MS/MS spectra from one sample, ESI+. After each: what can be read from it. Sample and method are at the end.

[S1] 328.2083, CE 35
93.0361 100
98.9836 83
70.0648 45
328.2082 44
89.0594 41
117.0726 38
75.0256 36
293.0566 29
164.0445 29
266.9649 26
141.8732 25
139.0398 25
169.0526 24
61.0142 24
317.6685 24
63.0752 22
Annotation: Composition C13H26N7O3+; not identified further. A better scan would help confirm this. Much of the strong signal is not assigned to this ion. The spectrum may be mixed. Retention time: 703 s.

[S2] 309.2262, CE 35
59.0488 100 (C3H7O+)
254.9337 18
92.0332 17
167.8817 17
249.7908 17
192.1585 16
83.0485 16 (C5H7O+)
163.9081 15
Annotation: [M+H]+ of C15H32O6; a weak lead is PPG (5), CC(O)COC(C)COC(C)COC(C)COC(C)CO or something close to it. Confidence 0.52. Retention time: 703 s.
Structure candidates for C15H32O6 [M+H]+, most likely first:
  PPG (5), CC(O)COC(C)COC(C)COC(C)COC(C)CO: 0.44
  something else: 0.56

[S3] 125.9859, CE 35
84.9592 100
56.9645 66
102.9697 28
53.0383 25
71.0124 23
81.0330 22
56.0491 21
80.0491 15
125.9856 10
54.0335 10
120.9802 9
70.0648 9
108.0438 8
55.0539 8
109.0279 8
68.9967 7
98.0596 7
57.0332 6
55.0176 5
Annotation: Reads as calcium adduct ion (CaC3H4NO2+). Confidence 0.60. The spectrum may be mixed. Retention time: 704 s.

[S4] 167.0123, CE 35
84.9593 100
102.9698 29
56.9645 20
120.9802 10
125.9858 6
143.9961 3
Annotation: Reads as calcium adduct ion (CaC5H7N2O2+). Confidence 0.75. Retention time: 704 s.

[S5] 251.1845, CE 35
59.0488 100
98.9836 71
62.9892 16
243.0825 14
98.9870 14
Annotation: Composition C12H27O5+; not identified further. A better scan would help confirm this. Much of the strong signal is not assigned to this ion. Retention time: 704 s.

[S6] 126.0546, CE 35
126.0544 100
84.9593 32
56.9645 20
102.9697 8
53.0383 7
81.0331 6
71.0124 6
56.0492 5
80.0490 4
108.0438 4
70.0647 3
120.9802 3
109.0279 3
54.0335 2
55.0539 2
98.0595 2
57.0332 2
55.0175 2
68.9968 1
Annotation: C6H8NO2+; most likely C6H7NO2 as [M+H]+. No structure assigned. Retention time: 704 s.

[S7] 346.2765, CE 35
93.0362 100 (C3H9OS+)
304.2291 84 (C16H34NO2S+ loss of C3H6)
75.0257 47 (C3H7S+)
117.0724 30 (C6H13S+)
154.1060 18
80.9476 17
124.0955 15
155.8241 15
Annotation: Ion formula probably C19H40NO2S+. A better scan would help confirm this. Confidence 0.78. Retention time: 705 s.

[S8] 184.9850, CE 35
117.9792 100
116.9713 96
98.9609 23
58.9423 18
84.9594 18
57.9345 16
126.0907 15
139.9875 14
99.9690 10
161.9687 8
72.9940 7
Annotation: Likely inorganic or metal-containing ion. Confidence 0.80. Retention time: 705 s.

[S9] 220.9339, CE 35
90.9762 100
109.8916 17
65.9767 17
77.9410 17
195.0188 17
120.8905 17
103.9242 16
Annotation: Likely inorganic or metal-containing ion. Confidence 0.65. Retention time: 705 s.

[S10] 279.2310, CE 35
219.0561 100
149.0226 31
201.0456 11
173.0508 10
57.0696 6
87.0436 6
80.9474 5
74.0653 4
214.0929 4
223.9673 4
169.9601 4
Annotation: Composition C18H31O2+; not identified further. A better scan would help confirm this. The spectrum may be mixed. Retention time: 705 s.

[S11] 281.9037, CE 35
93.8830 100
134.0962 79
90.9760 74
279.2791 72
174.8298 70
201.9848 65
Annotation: Likely inorganic or metal-containing ion. Confidence 0.65. Retention time: 705 s.

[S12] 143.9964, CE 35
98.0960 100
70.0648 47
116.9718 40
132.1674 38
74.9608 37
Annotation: Likely inorganic or metal-containing ion. A better scan would help confirm this. Confidence 0.78. Retention time: 705 s.

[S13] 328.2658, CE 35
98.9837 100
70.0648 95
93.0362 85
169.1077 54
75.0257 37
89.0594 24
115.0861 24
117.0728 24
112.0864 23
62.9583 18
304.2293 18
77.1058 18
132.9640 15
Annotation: Ion formula probably C19H38NOS+. Another ion of the same compound would help confirm this. The spectrum may be mixed. Retention time: 706 s.

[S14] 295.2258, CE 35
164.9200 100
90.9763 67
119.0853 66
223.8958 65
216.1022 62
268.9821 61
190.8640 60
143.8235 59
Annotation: Composition C18H31O3+; not identified further. A better scan would help confirm this. Much of the strong signal is not assigned to this ion. Retention time: 706 s.

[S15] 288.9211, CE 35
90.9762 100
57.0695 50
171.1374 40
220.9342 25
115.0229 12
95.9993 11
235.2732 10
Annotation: No annotation. Retention time: 706 s.

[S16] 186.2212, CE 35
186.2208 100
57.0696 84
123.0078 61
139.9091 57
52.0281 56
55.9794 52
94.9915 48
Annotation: Ion formula probably C12H28N+. Much of the strong signal is not assigned to this ion. Retention time: 706 s.

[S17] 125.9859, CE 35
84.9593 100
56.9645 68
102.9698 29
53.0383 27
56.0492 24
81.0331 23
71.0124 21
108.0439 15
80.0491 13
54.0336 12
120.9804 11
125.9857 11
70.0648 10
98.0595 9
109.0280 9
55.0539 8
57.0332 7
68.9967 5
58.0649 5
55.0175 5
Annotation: Reads as calcium adduct ion (CaC3H4NO2+). Confidence 0.65. The spectrum may be mixed. Retention time: 707 s.

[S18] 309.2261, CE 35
59.0489 100 (C3H7O+)
154.0317 27
276.7863 26
191.2297 22
Annotation: Ion formula probably C15H33O6+. Confidence 0.64. Retention time: 707 s.
Structure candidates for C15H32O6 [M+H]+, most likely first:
  PPG (5), CC(O)COC(C)COC(C)COC(C)COC(C)CO: 0.36
  something else: 0.64

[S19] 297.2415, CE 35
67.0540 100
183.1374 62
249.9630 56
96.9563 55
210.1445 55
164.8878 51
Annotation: Ion formula probably C18H33O3+. Much of the strong signal is not assigned to this ion. Retention time: 707 s.

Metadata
Organism or sample type: Homo sapiens
Acquired on: Obitrap ID-X Tribrid
Method: HILIC, positive ESI, metabolomics
Decomposition stage: Skeletonised
Time: 834 days post-mortem
Clinical group: deceased body donor
Material: tibial bone
Study: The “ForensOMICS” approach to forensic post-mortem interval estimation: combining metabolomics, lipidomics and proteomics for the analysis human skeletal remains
